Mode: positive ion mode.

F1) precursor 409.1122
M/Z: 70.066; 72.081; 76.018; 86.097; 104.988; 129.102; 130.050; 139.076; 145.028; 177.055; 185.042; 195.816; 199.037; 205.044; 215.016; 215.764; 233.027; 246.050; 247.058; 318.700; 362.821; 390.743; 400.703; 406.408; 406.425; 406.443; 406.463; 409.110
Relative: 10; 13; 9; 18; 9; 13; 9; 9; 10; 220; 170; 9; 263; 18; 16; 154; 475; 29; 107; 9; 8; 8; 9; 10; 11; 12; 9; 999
label: -; -; -; -; -; -; -; -; -; C10H9O3+; C6H10NaO5+; -; C10H8NaO3+; -; -; -; C6H10NaO8+; -; C11H12NaO5+; -; -; -; -; -; -; -; -; precursor
Ion C17H22NaO10+, likely [M+Na]+ of C17H22O10; structure open. This ion alone may not settle the call. Estimated probability 0.73. Observed at 6.9 min.

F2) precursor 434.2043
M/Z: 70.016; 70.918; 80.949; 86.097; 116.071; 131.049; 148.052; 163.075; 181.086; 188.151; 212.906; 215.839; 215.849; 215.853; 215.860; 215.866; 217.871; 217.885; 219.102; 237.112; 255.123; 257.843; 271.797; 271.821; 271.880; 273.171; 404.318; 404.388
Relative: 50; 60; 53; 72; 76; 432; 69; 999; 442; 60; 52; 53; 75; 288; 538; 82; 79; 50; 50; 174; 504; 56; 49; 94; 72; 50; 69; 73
Fragments with one fitting formula: 116.071 C5H10NO2+, 86.097 C5H12N+. Observed at 6.9 min.

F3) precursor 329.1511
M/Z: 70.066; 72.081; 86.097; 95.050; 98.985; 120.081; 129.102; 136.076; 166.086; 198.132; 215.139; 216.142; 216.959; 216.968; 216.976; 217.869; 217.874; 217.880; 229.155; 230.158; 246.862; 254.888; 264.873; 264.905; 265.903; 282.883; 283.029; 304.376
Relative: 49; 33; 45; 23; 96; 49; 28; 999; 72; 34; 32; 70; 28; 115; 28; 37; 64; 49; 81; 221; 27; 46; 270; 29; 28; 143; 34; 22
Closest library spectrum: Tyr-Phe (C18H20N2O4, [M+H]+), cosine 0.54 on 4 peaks; too weak to name it. Observed at 6.9 min.

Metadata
Organism or sample type: Euploea core
MS platform: Q Exactive
Study design: Untargeted metabolomics of a gut segment (midgut, MG1) from the butterfly Euploea core.
Study: Euploeacore ECMG1gutsegment untargeted mzxml
